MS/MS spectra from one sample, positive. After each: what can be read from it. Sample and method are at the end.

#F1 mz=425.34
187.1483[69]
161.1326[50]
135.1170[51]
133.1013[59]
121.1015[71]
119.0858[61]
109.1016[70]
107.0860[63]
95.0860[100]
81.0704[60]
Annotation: Low-mass fragments fit 161.1326 C12H17+, 119.0858 C9H11+, 109.1016 C8H13+, 107.0860 C8H11+, 95.0860 C7H11+, 81.0704 C6H9+. No formula scored well. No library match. Retention 381 s.

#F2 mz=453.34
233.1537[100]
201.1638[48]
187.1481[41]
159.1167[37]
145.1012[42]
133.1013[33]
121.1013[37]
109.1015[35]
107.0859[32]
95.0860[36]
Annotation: Low-mass fragments fit 109.1015 C8H13+, 107.0859 C8H11+, 95.0860 C7H11+. No formula scored well. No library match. Retention 382 s.

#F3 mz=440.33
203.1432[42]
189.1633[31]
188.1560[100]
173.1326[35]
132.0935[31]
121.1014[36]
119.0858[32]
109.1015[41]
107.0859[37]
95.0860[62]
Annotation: Low-mass fragments fit 173.1326 C13H17+, 119.0858 C9H11+, 109.1015 C8H13+, 107.0859 C8H11+, 95.0860 C7H11+. No formula scored well. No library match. Retention 382 s.

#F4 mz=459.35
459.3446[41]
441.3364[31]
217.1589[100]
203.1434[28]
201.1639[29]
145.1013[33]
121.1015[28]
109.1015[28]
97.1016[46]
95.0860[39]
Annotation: Low-mass fragments fit 109.1015 C8H13+, 97.1016 C7H13+, 95.0860 C7H11+. No formula scored well. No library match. Retention 383 s.

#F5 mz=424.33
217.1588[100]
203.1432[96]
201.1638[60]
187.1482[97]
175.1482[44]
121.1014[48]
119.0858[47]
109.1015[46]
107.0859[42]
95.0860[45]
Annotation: Low-mass fragments fit 119.0858 C9H11+, 109.1015 C8H13+, 107.0859 C8H11+, 95.0860 C7H11+. No formula scored well. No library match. Retention 383 s.

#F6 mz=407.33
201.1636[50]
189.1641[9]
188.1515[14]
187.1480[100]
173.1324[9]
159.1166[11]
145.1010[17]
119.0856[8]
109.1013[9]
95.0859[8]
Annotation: Low-mass fragments fit 173.1324 C13H17+, 119.0856 C9H11+, 109.1013 C8H13+, 95.0859 C7H11+. No formula scored well. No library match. Retention 384 s.

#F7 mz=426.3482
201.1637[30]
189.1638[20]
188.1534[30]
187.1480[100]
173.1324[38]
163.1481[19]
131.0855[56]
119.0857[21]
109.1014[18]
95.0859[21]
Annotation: Low-mass fragments fit 173.1324 C13H17+, 163.1481 C12H19+, 131.0855 C10H11+, 119.0857 C9H11+, 109.1014 C8H13+, 95.0859 C7H11+. No formula scored well. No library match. Retention 384 s.

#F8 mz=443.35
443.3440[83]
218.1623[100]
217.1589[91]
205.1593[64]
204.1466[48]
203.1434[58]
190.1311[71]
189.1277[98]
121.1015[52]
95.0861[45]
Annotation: Low-mass fragments fit 95.0861 C7H11+. No formula scored well. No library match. Retention 385 s.

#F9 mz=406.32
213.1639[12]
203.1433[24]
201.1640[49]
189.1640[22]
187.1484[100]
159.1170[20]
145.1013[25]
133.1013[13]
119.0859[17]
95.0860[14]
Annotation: Low-mass fragments fit 119.0859 C9H11+, 95.0860 C7H11+. No formula scored well. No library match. Retention 385 s.

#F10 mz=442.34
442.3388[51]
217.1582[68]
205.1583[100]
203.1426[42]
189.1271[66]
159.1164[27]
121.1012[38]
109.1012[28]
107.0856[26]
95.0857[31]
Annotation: C29H45O3+; most likely C29H44O3 as [M+H]+. No structure assigned. Likely class: Prenol lipids. What was isolated is the M+1 isotope of that ion. Retention 386 s.

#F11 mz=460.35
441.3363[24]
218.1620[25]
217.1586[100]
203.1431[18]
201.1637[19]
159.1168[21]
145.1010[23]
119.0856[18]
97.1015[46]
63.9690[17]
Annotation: The ion is C29H47O4+. What was isolated is the M+1 isotope of that ion. Retention 387 s.

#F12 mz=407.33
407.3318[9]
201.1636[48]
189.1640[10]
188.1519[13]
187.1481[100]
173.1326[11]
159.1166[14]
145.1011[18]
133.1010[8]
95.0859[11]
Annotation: Low-mass fragments fit 173.1326 C13H17+, 95.0859 C7H11+. No formula scored well. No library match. Retention 387 s.

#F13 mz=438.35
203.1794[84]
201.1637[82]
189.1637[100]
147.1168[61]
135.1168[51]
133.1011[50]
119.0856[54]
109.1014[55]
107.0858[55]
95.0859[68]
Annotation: Low-mass fragments fit 119.0856 C9H11+, 109.1014 C8H13+, 107.0858 C8H11+, 95.0859 C7H11+. No formula scored well. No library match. Retention 387 s.

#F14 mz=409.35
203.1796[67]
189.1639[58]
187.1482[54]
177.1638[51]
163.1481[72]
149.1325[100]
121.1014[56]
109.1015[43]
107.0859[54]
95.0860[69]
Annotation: Low-mass fragments fit 163.1481 C12H19+, 149.1325 C11H17+, 109.1015 C8H13+, 107.0859 C8H11+, 95.0860 C7H11+. No formula scored well. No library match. Retention 388 s.

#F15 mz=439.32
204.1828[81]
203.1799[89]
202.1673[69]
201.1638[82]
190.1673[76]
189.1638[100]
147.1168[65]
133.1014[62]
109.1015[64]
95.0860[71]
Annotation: Low-mass fragments fit 109.1015 C8H13+, 95.0860 C7H11+. No formula scored well. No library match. Retention 389 s.

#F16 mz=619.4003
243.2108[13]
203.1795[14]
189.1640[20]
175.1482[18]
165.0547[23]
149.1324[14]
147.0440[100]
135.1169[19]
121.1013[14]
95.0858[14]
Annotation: Low-mass fragments fit 149.1324 C11H17+, 95.0858 C7H11+. No formula scored well. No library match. Retention 389 s.

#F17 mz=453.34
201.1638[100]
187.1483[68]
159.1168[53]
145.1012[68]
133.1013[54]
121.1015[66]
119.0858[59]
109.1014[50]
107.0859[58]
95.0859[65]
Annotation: Low-mass fragments fit 119.0858 C9H11+, 109.1014 C8H13+, 107.0859 C8H11+, 95.0859 C7H11+. No formula scored well. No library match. Retention 389 s.

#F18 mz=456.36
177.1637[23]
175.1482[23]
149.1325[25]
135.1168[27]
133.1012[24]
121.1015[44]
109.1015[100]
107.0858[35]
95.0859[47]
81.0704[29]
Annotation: Low-mass fragments fit 149.1325 C11H17+, 109.1015 C8H13+, 107.0858 C8H11+, 95.0859 C7H11+, 81.0704 C6H9+. No formula scored well. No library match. Retention 389 s.

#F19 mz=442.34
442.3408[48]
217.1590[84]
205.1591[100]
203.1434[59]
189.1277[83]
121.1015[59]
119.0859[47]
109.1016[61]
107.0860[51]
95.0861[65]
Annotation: C29H45O3+; most likely C29H44O3 as [M+H]+. No structure assigned. Likely class: Prenol lipids. What was isolated is the M+1 isotope of that ion. Retention 390 s.

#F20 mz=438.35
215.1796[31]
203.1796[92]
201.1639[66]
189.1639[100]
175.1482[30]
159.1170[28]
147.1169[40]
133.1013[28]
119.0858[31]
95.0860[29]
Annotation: Low-mass fragments fit 119.0858 C9H11+, 95.0860 C7H11+. No formula scored well. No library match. Retention 391 s.

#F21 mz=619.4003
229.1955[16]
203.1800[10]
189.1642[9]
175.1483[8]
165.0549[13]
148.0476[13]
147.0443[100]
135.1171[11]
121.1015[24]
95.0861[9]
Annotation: Low-mass fragments fit 95.0861 C7H11+. No formula scored well. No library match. Retention 392 s.

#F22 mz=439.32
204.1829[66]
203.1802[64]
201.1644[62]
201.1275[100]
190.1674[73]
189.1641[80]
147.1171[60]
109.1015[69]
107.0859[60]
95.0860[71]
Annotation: Low-mass fragments fit 109.1015 C8H13+, 107.0859 C8H11+, 95.0860 C7H11+. No formula scored well. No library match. Retention 392 s.

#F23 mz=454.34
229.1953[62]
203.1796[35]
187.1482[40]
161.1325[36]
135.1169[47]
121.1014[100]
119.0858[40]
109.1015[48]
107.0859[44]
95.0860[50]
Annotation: The ion is C30H45O3+. What was isolated is the M+1 isotope of that ion. Retention 392 s.

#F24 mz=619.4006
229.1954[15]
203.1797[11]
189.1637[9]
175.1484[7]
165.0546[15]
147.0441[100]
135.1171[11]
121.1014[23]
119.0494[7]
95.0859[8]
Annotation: Low-mass fragments fit 95.0859 C7H11+. No formula scored well. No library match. Retention 393 s.

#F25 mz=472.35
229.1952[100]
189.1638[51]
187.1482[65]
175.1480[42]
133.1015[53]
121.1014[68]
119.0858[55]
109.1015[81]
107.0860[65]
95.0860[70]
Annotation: C30H47O4+; most likely C30H46O4 as [M+H]+. No structure assigned. What was isolated is the M+1 isotope of that ion. Retention 393 s.

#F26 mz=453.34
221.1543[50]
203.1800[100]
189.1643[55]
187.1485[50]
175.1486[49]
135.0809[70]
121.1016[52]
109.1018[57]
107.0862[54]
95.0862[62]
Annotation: Low-mass fragments fit 135.0809 C9H11O+, 109.1018 C8H13+, 107.0862 C8H11+, 95.0862 C7H11+. No formula scored well. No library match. Retention 393 s.

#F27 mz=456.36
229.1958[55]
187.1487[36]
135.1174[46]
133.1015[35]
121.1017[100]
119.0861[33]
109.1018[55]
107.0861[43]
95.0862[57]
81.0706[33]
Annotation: Low-mass fragments fit 119.0861 C9H11+, 109.1018 C8H13+, 107.0861 C8H11+, 95.0862 C7H11+, 81.0706 C6H9+. No formula scored well. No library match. Retention 393 s.

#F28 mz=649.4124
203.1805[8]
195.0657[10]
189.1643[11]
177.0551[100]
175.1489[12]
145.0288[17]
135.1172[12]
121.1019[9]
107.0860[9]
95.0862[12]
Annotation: Low-mass fragments fit 107.0860 C8H11+, 95.0862 C7H11+. No formula scored well. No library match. Retention 393 s.

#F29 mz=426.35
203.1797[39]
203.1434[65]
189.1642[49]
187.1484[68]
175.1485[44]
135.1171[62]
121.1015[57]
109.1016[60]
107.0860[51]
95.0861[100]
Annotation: Low-mass fragments fit 109.1016 C8H13+, 107.0860 C8H11+, 95.0861 C7H11+. No formula scored well. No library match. Retention 394 s.

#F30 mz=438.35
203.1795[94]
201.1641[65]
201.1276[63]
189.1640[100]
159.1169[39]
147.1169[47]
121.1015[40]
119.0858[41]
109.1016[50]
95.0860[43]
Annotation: Low-mass fragments fit 119.0858 C9H11+, 109.1016 C8H13+, 95.0860 C7H11+. No formula scored well. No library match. Retention 394 s.

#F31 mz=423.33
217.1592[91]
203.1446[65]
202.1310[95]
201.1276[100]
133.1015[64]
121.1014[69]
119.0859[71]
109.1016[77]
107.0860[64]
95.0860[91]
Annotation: Low-mass fragments fit 119.0859 C9H11+, 109.1016 C8H13+, 107.0860 C8H11+, 95.0860 C7H11+. No formula scored well. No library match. Retention 394 s.

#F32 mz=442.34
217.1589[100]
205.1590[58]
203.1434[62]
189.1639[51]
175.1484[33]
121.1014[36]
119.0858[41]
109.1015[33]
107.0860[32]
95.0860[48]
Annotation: C29H45O3+; most likely C29H44O3 as [M+H]+. No structure assigned. Likely class: Prenol lipids. What was isolated is the M+1 isotope of that ion. Retention 394 s.

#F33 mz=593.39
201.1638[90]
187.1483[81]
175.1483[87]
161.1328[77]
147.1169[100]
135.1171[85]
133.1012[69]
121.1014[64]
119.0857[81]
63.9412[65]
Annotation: Low-mass fragments fit 161.1328 C12H17+, 119.0857 C9H11+. No formula scored well. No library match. Retention 395 s.

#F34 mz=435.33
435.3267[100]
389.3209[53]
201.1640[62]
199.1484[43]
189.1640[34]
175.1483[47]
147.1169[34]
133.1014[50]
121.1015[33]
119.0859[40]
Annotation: Low-mass fragments fit 119.0859 C9H11+. No formula scored well. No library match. Retention 395 s.

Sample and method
Species: Euphorbiaceae
Mass spectrometer: Q-Exactive Plus
Preparation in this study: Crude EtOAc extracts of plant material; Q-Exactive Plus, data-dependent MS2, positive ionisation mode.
Method: Q-Exactive Plus, ddMS2, positive mode
Extract: ethyl acetate
Setting: New Caledonia
Material: plant crude extract
Title: New Caledonian Euphorbiaceae part1
Keywords: euphorbiaceae, new-caledonia
